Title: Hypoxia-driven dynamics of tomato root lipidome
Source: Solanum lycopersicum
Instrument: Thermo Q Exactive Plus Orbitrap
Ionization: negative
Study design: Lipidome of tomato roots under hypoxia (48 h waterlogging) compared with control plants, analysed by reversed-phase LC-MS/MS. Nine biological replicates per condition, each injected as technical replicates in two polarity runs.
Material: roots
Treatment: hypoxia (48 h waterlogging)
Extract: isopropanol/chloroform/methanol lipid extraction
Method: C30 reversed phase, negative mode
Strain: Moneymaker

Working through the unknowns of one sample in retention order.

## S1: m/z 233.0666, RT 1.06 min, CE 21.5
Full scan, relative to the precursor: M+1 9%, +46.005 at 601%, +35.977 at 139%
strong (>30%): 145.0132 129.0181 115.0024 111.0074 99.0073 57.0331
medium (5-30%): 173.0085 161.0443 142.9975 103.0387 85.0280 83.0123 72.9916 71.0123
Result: C9H13O7-; most likely C9H14O7 as [M-H]-. No structure assigned.

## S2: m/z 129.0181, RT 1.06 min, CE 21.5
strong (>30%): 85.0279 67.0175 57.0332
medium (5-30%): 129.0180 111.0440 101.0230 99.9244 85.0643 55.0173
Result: Neutral losses: CO2 to 85.0279. The spectrum may be mixed.

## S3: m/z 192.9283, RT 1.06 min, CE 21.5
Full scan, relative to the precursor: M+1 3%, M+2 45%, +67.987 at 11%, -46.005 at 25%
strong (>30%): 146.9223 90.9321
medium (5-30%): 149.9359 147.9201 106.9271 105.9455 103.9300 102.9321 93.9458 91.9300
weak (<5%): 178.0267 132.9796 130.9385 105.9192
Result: Likely inorganic or metal-containing ion. Confidence 0.80.

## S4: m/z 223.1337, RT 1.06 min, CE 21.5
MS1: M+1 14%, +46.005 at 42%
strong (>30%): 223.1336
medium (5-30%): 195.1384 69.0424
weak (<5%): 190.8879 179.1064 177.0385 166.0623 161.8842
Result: Tentative composition C13H19O3-. This ion alone may not settle the call. Confidence 0.56.
Peak formulas, by exact mass: 223.1336 precursor | 195.1384 C12H19O2- (loss of CO)

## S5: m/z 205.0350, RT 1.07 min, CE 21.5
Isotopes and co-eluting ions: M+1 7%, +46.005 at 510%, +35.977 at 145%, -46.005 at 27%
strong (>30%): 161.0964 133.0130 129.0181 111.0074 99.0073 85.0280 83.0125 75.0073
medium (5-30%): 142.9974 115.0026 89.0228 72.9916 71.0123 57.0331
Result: Tentative composition C7H9O7-. This ion alone may not settle the call.

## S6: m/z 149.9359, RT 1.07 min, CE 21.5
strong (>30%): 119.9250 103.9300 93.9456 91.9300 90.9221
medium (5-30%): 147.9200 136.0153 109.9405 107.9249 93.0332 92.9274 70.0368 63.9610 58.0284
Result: Likely inorganic or metal-containing ion. Confidence 0.80.

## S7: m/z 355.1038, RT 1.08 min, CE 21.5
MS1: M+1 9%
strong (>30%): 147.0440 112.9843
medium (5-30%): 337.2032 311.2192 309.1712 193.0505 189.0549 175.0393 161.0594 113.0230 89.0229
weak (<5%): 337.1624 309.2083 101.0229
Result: Composition C16H19O9-; not identified further.

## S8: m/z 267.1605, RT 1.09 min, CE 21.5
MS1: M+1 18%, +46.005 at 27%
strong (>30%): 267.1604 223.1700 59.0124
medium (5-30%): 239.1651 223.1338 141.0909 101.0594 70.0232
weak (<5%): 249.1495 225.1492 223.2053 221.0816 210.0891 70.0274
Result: Composition C15H23O4-; not identified further.

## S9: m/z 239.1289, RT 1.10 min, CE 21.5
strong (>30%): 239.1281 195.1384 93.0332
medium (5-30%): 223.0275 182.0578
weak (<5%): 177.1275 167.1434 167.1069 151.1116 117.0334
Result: Tentative composition C13H19O4-. This scan alone may not settle the call. The spectrum may be mixed.

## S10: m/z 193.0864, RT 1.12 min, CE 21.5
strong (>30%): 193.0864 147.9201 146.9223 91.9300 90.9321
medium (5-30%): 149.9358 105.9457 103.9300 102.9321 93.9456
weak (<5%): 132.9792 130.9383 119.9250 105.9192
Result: Likely inorganic or metal-containing ion. Confidence 0.80. The spectrum may be mixed.

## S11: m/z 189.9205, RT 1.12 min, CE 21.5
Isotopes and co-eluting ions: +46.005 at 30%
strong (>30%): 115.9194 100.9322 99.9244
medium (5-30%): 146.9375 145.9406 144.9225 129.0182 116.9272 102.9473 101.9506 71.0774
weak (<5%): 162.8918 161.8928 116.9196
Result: Likely inorganic or metal-containing ion. Confidence 0.80.

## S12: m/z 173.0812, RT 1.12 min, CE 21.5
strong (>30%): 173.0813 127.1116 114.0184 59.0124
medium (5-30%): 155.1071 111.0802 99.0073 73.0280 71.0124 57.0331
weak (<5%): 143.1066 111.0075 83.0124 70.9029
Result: Likely inorganic or metal-containing ion. This scan alone may not settle the call. Confidence 0.78. The spectrum may be mixed.

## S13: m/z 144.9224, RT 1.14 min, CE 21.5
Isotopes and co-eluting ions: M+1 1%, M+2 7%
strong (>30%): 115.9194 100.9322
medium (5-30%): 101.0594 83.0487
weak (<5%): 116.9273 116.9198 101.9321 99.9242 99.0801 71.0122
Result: Likely inorganic or metal-containing ion. Confidence 0.80.

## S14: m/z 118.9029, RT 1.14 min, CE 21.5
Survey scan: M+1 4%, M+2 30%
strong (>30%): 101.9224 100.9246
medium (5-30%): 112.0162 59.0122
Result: Likely inorganic or metal-containing ion. Confidence 0.80.

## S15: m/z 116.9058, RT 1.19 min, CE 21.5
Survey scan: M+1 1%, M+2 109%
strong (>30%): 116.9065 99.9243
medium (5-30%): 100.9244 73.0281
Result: Likely inorganic or metal-containing ion. This scan alone may not settle the call. Confidence 0.78.
